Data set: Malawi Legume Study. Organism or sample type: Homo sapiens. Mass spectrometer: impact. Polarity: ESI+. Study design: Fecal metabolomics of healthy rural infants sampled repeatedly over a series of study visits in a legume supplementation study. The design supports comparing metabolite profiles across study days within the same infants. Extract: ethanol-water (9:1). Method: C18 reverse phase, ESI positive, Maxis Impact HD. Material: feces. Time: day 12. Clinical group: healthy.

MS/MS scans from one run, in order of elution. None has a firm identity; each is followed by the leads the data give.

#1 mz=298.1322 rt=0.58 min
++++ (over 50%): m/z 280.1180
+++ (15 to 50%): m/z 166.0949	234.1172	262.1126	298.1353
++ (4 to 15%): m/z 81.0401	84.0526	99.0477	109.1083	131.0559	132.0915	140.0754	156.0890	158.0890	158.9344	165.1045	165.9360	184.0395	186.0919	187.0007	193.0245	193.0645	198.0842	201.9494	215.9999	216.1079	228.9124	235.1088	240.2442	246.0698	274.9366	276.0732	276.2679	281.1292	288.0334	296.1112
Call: Precursor loses 2 H2O to 262.1126, CH2O2 + H2O to 234.1172.

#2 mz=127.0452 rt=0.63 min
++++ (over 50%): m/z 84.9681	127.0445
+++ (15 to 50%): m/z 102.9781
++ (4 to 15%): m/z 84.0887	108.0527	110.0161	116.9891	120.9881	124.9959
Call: Likely inorganic or metal-containing ion.

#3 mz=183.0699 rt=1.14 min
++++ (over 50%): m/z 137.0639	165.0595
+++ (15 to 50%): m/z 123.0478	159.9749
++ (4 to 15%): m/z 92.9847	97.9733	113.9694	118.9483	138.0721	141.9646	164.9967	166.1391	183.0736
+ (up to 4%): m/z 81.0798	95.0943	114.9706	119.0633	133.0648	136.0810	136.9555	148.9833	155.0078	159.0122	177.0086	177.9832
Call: Precursor loses H2O to 165.0595, CH2O2 to 137.0639, C2H4O2 to 123.0478.

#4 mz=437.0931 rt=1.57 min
++++ (over 50%): m/z 230.0445 [C12H8NO4+]
+++ (15 to 50%): m/z 162.0591	231.0501
++ (4 to 15%): m/z 116.0581	201.0617	208.0652	230.0087	232.0563	236.0376	238.0476 [C12H9NNaO3+]	264.0273	282.0268	284.0559 [C15H10NO5+]	294.9071	300.0030	311.1519	313.0089	319.1255	321.2075	323.9991	324.0195	325.0747	337.1100	347.9587	365.0707	371.0385	390.0508	391.0121	423.0583
+ (up to 4%): m/z 266.1458	345.8769	353.9671
Call: Tentative composition C20H18N2NaO8+. A better scan would help confirm this.

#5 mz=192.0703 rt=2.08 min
++++ (over 50%): m/z 146.0635 [C6H12NOS+ (loss of CH2O2)]	192.0685 [precursor]
+++ (15 to 50%): m/z 94.0087	121.0669
++ (4 to 15%): m/z 83.0679	89.1066	102.9739	133.0673 [C6H13OS+ (loss of CHNO2)]	135.0448	147.0372	150.0482	150.9537	151.0921	161.0572	167.9775	168.9823	169.0300	186.9631
Call: Likely formula C7H13NO3S ([M+H]+, ion C7H14NO3S+). Class: Carboxylic acids and derivatives. A better scan would help confirm this.
Chance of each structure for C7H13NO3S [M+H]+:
N-acetyl-dl-methionine, CSCCC(NC(C)=O)C(=O)O, p=0.47
CC(=O)CNC(CCS)C(=O)O, p=0.04
not listed, p=0.49

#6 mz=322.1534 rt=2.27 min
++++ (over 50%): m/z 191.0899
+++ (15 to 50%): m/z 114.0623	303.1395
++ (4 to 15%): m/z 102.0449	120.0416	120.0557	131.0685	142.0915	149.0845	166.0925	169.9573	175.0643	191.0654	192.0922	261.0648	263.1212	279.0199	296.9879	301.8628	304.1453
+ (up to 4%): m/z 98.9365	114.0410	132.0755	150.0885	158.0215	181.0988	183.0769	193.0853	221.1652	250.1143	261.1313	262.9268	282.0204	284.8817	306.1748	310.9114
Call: Tentative composition C19H20N3O2+. A better scan would help confirm this. Much of the strong signal is not assigned to this ion.

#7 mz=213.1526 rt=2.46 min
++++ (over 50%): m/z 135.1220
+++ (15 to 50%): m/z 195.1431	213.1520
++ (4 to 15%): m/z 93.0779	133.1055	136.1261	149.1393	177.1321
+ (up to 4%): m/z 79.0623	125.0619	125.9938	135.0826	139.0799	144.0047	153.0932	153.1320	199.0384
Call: Precursor loses H2O to 195.1431, 2 H2O to 177.1321.

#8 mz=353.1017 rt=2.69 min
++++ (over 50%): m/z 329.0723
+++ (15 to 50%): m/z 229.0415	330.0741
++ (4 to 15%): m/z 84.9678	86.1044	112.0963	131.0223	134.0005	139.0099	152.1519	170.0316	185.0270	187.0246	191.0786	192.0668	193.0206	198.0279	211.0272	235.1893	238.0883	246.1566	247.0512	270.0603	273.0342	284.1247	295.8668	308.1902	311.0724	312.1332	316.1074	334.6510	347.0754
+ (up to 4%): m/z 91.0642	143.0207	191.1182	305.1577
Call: Tentative composition C18H18NaO6+. Another ion of the same compound would help confirm this. Much of the strong signal is not assigned to this ion.

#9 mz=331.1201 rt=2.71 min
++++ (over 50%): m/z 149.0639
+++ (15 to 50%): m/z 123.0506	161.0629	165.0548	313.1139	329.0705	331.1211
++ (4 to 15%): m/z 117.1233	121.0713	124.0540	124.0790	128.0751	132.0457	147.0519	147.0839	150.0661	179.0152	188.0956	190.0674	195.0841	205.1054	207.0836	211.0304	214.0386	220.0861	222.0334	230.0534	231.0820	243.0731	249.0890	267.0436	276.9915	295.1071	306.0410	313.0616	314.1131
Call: Tentative composition C18H19O6+. A better scan would help confirm this. Much of the strong signal is not assigned to this ion.

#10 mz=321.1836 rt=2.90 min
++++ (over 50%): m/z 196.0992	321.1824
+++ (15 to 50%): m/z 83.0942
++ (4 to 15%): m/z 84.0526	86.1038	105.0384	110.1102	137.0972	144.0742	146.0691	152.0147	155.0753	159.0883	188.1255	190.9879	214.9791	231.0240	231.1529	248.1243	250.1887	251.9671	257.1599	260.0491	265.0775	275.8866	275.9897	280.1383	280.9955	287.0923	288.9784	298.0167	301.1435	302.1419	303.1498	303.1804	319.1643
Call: Tentative composition C17H25N2O4+. A better scan would help confirm this.

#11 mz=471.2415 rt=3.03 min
++++ (over 50%): m/z 355.2651 [C21H39O2S+]
+++ (15 to 50%): m/z 121.1076	356.2658	357.2752	373.2757 [C24H37O3+ (loss of H2O4S)]
++ (4 to 15%): m/z 79.0631	95.0902	115.0591	130.0948	147.1256	164.0953	167.0874	167.1114	185.1379	199.1483 [C15H19+]	211.9971	241.1065	243.1209	247.0320	247.1691 [C16H23O2+]	252.1075	273.1797	297.0334	320.9470	321.0979 [C13H21O7S+]	344.1500	350.0817	355.2071 [C23H31OS+]	356.2267	361.7756	368.1509	374.2727	396.6597	423.3506	427.8422	455.2580
Call: Tentative composition C24H39O7S+. Class: Steroids and steroid derivatives.

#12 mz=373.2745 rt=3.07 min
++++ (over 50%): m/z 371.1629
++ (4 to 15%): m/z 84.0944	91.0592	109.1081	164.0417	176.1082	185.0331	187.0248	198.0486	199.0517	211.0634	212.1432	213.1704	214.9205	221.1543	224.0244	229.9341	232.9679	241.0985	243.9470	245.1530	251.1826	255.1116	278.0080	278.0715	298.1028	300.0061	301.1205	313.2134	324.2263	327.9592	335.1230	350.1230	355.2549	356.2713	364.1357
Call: Composition C24H37O3+; not identified further. A better scan would help confirm this. Much of the strong signal is not assigned to this ion.

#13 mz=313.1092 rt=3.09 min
++++ (over 50%): m/z 267.1052 [C15H12FN4+ (loss of CH2O2)]	295.0982 [C16H12FN4O+ (loss of H2O)]
+++ (15 to 50%): m/z 149.0645	165.0754	225.0965
++ (4 to 15%): m/z 117.0756	145.0556	145.0811	163.0889	166.9469	171.0564	178.0844	179.0648	180.0950	207.0840	209.1093	210.0687 [C9H9FN3O2+]	217.0637	224.9704	226.1032 [C15H13FN+ (loss of CHN3O2)]	249.0943	250.0954	264.1276	268.1040	271.0973 [C14H12FN4O+ (loss of C2H2O)]	273.9352	277.0956	291.0389	293.0055	294.0919	294.9472	296.1053	296.2491	297.1508	300.0008	311.1530
Call: Tentative composition C16H14FN4O2+.

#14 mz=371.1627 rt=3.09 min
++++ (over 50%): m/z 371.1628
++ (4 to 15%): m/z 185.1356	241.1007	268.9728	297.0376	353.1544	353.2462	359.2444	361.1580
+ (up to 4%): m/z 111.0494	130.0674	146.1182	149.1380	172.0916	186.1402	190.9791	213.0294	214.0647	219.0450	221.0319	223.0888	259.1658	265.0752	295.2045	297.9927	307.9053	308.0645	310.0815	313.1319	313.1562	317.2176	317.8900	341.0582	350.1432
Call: Tentative composition C18H22F2N4NaO+. Another ion of the same compound would help confirm this.

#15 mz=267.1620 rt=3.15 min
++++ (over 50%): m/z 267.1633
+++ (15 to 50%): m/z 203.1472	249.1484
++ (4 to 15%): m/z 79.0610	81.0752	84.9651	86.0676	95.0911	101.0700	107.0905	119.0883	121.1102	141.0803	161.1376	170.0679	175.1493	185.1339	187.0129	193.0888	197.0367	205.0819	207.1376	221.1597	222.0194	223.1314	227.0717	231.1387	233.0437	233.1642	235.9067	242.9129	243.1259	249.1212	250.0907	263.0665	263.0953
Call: Precursor loses CH2O2 + H2O to 203.1472.

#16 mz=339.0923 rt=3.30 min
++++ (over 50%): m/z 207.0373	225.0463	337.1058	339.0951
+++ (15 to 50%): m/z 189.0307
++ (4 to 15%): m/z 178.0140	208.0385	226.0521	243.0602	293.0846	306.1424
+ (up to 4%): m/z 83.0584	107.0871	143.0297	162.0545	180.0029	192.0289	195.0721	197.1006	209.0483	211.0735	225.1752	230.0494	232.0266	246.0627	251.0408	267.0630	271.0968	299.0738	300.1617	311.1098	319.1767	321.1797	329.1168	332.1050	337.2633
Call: Likely siloxane background ion.
